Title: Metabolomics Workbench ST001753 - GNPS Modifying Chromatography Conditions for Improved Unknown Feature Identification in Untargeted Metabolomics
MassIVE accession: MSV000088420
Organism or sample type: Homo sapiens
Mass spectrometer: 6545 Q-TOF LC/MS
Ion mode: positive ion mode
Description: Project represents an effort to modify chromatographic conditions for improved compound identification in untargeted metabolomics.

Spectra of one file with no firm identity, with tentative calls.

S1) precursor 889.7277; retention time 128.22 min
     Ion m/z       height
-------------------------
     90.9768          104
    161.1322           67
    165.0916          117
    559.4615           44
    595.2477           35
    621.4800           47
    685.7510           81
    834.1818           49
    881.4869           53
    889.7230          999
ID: Likely formula C58H96O6 ([M+H]+, ion C58H97O6+).

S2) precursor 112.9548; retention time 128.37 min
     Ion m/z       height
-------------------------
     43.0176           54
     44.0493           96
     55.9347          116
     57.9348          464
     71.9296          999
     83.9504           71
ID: Reads as inorganic or metal-containing ion.

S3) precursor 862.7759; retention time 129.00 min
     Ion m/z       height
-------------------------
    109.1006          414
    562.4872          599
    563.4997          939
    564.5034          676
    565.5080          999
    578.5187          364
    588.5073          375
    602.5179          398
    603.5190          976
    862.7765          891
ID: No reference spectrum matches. No confident formula. Fragments with one fitting formula: 109.1006 C8H13+.

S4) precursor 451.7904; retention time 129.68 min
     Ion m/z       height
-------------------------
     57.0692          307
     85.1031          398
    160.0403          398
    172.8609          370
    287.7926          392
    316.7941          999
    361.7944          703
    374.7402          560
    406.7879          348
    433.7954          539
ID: Reads as inorganic or metal-containing ion.

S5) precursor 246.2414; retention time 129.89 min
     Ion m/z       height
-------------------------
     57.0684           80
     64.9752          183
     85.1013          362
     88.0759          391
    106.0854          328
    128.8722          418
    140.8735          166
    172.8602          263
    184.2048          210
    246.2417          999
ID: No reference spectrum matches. No confident formula. Fragments with one fitting formula: 88.0759 C4H10NO+, 85.1013 C6H13+.

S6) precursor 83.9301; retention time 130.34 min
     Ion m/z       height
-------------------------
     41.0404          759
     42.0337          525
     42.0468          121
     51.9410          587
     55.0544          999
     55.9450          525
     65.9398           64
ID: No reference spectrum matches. No confident formula.

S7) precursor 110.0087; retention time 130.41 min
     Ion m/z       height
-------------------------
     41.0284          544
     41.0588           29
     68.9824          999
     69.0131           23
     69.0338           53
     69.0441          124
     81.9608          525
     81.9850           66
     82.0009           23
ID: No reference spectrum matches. No confident formula.

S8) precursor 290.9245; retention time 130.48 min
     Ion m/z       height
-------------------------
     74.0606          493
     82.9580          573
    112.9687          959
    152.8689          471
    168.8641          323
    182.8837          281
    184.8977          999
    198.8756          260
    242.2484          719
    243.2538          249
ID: Reads as inorganic or metal-containing ion.

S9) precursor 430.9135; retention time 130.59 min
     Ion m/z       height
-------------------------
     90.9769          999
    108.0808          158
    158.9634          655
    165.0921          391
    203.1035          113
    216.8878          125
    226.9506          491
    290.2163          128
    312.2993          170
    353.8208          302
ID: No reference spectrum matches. No confident formula. Fragments with one fitting formula: 108.0808 C7H10N+.

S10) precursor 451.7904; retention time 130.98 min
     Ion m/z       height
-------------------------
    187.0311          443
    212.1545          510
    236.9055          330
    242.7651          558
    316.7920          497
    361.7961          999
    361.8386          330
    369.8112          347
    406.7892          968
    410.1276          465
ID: Reads as inorganic or metal-containing ion.

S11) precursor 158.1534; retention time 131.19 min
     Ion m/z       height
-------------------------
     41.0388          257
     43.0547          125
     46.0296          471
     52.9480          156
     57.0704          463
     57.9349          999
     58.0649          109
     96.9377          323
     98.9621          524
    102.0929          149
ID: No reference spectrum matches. No confident formula. Fragments with one fitting formula: 58.0649 C3H8N+, 41.0388 C3H5+.

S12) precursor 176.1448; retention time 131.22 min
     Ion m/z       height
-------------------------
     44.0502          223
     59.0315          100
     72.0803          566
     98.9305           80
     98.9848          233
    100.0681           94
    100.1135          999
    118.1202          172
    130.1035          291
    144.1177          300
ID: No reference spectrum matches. No confident formula. Neutral losses: CH4O to 144.1177, C2H6O to 130.1035. Fragments with one fitting formula: 72.0803 C4H10N+.

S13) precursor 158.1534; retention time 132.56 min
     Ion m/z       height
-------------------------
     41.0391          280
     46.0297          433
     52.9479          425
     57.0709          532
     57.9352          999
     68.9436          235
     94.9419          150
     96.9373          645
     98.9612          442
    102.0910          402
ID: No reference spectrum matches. No confident formula. Neutral losses: C4H8 to 102.0910. Fragments with one fitting formula: 102.0910 C5H12NO+.

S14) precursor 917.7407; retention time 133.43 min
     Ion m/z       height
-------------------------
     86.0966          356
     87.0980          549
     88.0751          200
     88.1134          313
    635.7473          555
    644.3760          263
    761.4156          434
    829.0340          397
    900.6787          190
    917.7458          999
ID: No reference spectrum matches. No confident formula. Fragments with one fitting formula: 88.0751 C4H10NO+, 86.0966 C5H12N+. Possible markers: 86.0966 (leucine or isoleucine immonium).

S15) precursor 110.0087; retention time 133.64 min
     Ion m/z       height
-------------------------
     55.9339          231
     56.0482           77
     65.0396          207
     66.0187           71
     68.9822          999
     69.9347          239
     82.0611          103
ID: Reads as inorganic or metal-containing ion.

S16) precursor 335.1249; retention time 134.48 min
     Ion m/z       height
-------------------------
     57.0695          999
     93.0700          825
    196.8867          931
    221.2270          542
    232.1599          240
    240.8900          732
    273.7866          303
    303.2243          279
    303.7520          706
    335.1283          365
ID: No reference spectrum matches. No confident formula. Fragments with one fitting formula: 93.0700 C7H9+, 57.0695 C4H9+.

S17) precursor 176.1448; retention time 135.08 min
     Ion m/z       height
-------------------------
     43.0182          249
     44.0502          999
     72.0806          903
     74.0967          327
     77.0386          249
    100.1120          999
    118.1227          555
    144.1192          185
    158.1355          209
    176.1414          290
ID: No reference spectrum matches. No confident formula. Neutral losses: CH4O to 144.1192. Fragments with one fitting formula: 100.1120 C6H14N+, 77.0386 C6H5+, 72.0806 C4H10N+.

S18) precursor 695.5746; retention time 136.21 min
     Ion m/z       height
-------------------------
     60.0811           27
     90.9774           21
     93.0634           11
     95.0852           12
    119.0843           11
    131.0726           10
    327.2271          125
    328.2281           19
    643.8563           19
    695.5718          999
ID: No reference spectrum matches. No confident formula. Fragments with one fitting formula: 95.0852 C7H11+, 60.0811 C3H10N+.

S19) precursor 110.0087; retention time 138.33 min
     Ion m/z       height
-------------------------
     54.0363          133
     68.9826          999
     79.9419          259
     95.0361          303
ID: Reads as inorganic or metal-containing ion.

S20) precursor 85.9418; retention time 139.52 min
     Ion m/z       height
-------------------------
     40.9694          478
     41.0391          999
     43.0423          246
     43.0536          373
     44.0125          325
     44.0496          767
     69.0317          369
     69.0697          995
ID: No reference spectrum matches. No confident formula.

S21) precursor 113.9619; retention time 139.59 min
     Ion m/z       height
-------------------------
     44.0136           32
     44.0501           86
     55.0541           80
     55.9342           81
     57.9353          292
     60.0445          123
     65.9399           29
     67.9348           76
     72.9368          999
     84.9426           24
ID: Reads as inorganic or metal-containing ion.

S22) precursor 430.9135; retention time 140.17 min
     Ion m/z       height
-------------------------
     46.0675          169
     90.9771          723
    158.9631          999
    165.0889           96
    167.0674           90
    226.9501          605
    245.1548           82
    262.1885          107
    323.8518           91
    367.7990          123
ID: Probably not a sample metabolite as such: salt cluster ion, C6H6O12Na7+.

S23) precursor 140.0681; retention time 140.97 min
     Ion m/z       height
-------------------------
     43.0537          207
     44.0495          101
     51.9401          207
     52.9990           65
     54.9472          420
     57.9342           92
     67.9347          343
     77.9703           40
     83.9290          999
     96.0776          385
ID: Reads as inorganic or metal-containing ion.

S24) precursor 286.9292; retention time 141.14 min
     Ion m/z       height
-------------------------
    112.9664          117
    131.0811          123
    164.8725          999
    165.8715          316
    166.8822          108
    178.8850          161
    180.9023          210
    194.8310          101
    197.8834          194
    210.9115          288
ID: Reads as inorganic or metal-containing ion.

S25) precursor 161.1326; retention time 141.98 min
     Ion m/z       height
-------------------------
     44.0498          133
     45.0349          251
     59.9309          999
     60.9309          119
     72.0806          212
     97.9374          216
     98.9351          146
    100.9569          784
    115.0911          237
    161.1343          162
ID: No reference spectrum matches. No confident formula. Neutral losses: C2H6O to 115.0911.

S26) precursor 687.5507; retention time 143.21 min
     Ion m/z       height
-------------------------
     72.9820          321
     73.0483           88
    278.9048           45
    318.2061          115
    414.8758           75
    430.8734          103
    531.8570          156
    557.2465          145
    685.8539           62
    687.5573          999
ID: Reads as inorganic or metal-containing ion.

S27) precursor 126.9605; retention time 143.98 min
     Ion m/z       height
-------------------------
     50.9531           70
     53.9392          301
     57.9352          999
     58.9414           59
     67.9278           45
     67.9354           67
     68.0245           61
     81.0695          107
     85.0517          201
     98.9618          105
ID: Reads as inorganic or metal-containing ion.

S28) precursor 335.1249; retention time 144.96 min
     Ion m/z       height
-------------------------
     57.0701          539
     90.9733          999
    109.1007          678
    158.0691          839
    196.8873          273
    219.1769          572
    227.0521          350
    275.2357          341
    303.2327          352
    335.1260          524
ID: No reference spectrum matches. No confident formula. Fragments with one fitting formula: 109.1007 C8H13+, 57.0701 C4H9+.

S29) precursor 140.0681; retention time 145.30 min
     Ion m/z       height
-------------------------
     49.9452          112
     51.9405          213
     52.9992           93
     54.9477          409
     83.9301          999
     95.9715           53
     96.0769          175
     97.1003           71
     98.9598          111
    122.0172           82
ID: Reads as inorganic or metal-containing ion.

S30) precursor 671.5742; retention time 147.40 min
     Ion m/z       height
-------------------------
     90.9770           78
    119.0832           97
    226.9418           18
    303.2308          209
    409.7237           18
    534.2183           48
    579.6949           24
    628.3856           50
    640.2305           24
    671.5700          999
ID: Ion formula probably C45H76NaO2+. This spectrum alone may not be enough to confirm it.
Peak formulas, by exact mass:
  303.2308 C20H31O2+
  671.5700 C45H76NaO2+ precursor
